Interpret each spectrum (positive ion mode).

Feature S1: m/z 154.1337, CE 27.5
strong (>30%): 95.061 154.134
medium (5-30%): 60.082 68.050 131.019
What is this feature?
Fragments: 95.061 C5H7N2+, 68.050 C4H6N+, 60.082 C3H10N+. [M]+ of C8H16N3; best candidate, uncertain: 2-(1H-imidazol-5-yl)ethyl-trimethylazanium, C[N+](C)(C)CCc1cnc[nH]1. Confidence 0.64.
Candidates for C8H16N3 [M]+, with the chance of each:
- 2-(1H-imidazol-5-yl)ethyl-trimethylazanium, C[N+](C)(C)CCc1cnc[nH]1 64%
- other 36%

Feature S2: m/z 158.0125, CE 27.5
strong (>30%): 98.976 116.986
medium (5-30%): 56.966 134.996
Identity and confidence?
Probably not a sample metabolite as such: calcium adduct ion, CaC4H8NO3+. Confidence 0.91.

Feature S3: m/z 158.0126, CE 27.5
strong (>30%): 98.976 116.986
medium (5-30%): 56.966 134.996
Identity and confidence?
Probably not a sample metabolite as such: calcium adduct ion, CaC4H8NO3+. Confidence 0.91.

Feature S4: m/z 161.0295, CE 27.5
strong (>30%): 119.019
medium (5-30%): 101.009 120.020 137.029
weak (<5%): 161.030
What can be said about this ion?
Probably not a sample metabolite as such: magnesium adduct ion, MgC4H9O5+. Confidence 0.83.

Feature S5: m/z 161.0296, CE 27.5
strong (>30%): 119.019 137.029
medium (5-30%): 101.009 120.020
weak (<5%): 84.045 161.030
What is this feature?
Probably not a sample metabolite as such: magnesium adduct ion, MgC4H9O5+. Confidence 0.83.

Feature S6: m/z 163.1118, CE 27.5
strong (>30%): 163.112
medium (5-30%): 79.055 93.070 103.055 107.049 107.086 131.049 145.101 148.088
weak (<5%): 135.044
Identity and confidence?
Main product ions: 145.101 C11H13+, 107.086 C8H11+, 103.055 C8H7+. The ion is C11H15O+. Confidence 1.00.

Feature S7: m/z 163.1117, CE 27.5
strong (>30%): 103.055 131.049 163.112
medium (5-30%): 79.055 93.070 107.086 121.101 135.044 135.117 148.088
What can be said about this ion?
The ion is C11H15O+. Confidence 1.00.
Candidates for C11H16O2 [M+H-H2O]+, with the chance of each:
- Dihydroactinidiolide, CC1(C)CCCC2(C)OC(=O)C=C12 4%
- 3-hydroxy-3,7-dimethyl-2,3a,4,7a-tetrahydro-1H-inden-5-one, CC1=CC(=O)CC2C1CCC2(C)O 4%
- CCC(O)C=CC=CC=CC(C)=O (in silico) 3%
- other 89%

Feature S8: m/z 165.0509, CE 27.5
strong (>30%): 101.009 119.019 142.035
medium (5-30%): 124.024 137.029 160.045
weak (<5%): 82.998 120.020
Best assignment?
Probably not a sample metabolite as such: magnesium adduct ion, MgC6H9N2O2+. Confidence 0.76.

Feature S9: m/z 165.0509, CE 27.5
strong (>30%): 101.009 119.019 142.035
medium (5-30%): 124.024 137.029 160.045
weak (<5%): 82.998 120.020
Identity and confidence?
Probably not a sample metabolite as such: magnesium adduct ion, MgC6H9N2O2+. Confidence 0.76.

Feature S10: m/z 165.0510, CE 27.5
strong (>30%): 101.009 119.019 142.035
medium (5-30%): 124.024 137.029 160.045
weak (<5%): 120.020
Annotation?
Probably not a sample metabolite as such: magnesium adduct ion, MgC6H9N2O2+. Confidence 0.76.

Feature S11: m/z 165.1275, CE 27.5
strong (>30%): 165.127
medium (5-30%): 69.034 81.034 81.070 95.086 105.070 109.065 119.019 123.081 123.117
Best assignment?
Tentative composition C11H17O+. This spectrum alone may not be enough to confirm it. Confidence 0.69.

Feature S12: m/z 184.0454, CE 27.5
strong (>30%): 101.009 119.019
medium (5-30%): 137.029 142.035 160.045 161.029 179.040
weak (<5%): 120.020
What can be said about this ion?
Probably not a sample metabolite as such: magnesium adduct ion, MgC6H10NO4+. Confidence 0.63.

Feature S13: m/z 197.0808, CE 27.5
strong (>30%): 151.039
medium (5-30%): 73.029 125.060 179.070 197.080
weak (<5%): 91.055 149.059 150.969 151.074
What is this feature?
[M+H]+ of C10H12O4; best candidate, uncertain: beta-Hydroxypropiovanillone, COc1cc(C(=O)CCO)ccc1O. Confidence 0.62.
Candidates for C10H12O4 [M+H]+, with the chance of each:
- beta-Hydroxypropiovanillone, COc1cc(C(=O)CCO)ccc1O 62%
- other 38%

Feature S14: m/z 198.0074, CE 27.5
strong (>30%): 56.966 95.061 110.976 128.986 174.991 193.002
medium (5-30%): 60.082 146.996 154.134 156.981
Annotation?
Probably not a sample metabolite as such: calcium adduct ion, CaC6H8NO4+. Confidence 0.94.

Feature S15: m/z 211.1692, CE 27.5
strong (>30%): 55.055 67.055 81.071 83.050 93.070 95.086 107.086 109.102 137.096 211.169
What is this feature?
Fragment formulas: 109.102 C8H13+, 95.086 C7H11+, 93.070 C7H9+, 83.050 C5H7O+. Tentatively the lipid FA 13:1;O (C13H24O3, [M+H-H2O]+). Confidence 0.70.

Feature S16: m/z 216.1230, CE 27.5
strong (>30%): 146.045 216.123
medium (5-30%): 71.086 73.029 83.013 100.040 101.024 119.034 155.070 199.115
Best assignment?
Fragments: 146.045 C5H8NO4+, 73.029 C3H5O2+. C10H18NO4+; most likely C10H17NO4 as [M+H]+. No structure assigned. Confidence 0.82.

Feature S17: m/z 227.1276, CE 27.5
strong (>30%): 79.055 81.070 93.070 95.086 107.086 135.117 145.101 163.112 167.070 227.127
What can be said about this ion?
C12H19O4+; most likely C12H18O4 as [M+H]+. No structure assigned. Confidence 0.86.

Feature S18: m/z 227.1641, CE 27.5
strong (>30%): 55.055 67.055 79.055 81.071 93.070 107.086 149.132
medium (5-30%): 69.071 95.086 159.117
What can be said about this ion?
C13H23O3+; most likely C13H22O3 as [M+H]+. No structure assigned. Confidence 0.77.

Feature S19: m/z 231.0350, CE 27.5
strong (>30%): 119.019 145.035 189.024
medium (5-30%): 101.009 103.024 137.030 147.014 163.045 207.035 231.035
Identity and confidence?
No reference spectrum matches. No formula scored well. Losses from the precursor: C2H2O to 189.024, C3H2O3 to 145.035.

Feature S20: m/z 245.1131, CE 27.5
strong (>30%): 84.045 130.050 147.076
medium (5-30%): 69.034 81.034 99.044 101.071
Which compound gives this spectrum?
Main product ions: 147.076 C5H11N2O3+, 130.050 C5H8NO3+, 84.045 C4H6NO+, 69.034 C4H5O+. C10H17N2O5+; most likely C10H16N2O5 as [M+H]+. No structure assigned. Likely class: Carboxylic acids and derivatives. Confidence 0.73.

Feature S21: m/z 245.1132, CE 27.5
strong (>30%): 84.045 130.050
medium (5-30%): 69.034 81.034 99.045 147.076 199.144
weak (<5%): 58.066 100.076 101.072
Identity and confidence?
C10H17N2O5+; most likely C10H16N2O5 as [M+H]+. No structure assigned. Confidence 0.73.

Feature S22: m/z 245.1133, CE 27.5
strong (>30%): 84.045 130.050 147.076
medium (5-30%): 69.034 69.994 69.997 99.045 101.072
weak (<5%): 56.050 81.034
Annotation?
Peaks explained: 147.076 C5H11N2O3+, 130.050 C5H8NO3+, 84.045 C4H6NO+. C10H17N2O5+; most likely C10H16N2O5 as [M+H]+. No structure assigned. Confidence 0.73.

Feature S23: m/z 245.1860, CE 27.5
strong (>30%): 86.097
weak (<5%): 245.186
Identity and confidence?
[M+H]+ of C12H24N2O3; a weak lead is H-Leu-Ile-OH, CCC(C)C(NC(=O)C(N)CC(C)C)C(=O)O or something close to it. Confidence 0.52.
Candidates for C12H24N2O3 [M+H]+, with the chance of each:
- Isoleucylisoleucine, CCC(C)C(N)C(=O)NC(C(=O)O)C(C)CC 6%
- Leucylleucine, CC(C)CC(N)C(=O)NC(CC(C)C)C(=O)O 5%
- H-Leu-Ile-OH, CCC(C)C(NC(=O)C(N)CC(C)C)C(=O)O 5%
- H-Ile-Leu-OH, CCC(C)C(N)C(=O)NC(CC(C)C)C(=O)O 4%
- other 80%

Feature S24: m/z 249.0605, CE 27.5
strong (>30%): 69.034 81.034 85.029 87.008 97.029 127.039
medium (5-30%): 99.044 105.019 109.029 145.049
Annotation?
[M+H-H2O]+ of C9H14O9; a weak lead is O=C(O)CC(=O)OCC1OC(O)C(O)C(O)C1O or something close to it. Confidence 0.53.
Candidates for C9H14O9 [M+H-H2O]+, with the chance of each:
- O=C(O)CC(=O)OCC1OC(O)C(O)C(O)C1O 53%
- O=CC(O)C(O)C(O)C(O)COC(=O)CC(=O)O 4%
- other 43%

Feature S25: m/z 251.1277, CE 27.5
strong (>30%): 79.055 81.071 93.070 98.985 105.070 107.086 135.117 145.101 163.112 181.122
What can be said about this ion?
The ion is C14H19O4+. Confidence 1.00.

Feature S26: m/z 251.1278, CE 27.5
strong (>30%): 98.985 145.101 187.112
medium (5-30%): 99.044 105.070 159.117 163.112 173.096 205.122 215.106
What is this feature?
The ion is C14H19O4+. Confidence 1.00.

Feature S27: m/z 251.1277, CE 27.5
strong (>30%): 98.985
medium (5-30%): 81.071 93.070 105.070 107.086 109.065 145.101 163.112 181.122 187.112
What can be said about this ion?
The ion is C14H19O4+. Confidence 1.00.

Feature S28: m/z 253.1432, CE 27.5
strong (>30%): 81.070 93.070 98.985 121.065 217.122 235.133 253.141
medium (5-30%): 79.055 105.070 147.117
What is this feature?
The ion is C14H21O4+. Confidence 1.00.

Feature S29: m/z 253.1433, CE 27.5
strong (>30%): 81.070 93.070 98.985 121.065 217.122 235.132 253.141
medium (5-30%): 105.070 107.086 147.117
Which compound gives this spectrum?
The ion is C14H21O4+. Confidence 1.00.

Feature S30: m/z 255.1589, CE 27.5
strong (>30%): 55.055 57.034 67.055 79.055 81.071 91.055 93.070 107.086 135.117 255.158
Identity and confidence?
C14H23O4+; most likely C14H22O4 as [M+H]+. No structure assigned. Confidence 0.72.

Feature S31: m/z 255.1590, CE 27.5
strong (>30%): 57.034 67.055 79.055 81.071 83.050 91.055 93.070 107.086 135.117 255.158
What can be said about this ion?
C14H23O4+; most likely C14H22O4 as [M+H]+. No structure assigned. Confidence 0.72.

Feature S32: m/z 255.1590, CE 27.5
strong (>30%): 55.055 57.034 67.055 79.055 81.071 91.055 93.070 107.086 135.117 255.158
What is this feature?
Assigned ions: 135.117 C10H15+, 107.086 C8H11+, 93.070 C7H9+, 79.055 C6H7+, 67.055 C5H7+, 57.034 C3H5O+. C14H23O4+; most likely C14H22O4 as [M+H]+. No structure assigned. Confidence 0.72.

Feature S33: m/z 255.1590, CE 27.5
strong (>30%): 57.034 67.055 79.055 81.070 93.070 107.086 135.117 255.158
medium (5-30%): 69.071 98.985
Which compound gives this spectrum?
C14H23O4+; most likely C14H22O4 as [M+H]+. No structure assigned. Confidence 0.72.

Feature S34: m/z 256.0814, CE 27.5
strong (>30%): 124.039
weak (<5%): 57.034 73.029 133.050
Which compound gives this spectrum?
[M]+ of C11H14NO6, probably ribosylnicotinic acid, O=C([O-])c1ccc[n+](C2OC(CO)C(O)C2O)c1. Confidence 0.82.
Candidates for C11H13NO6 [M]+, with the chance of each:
- ribosylnicotinic acid, O=C([O-])c1ccc[n+](C2OC(CO)C(O)C2O)c1 82%
- other 18%

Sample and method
Species named by the depositors: Stachyurus yunnanensis
Acquired on: Q Exactive
Project: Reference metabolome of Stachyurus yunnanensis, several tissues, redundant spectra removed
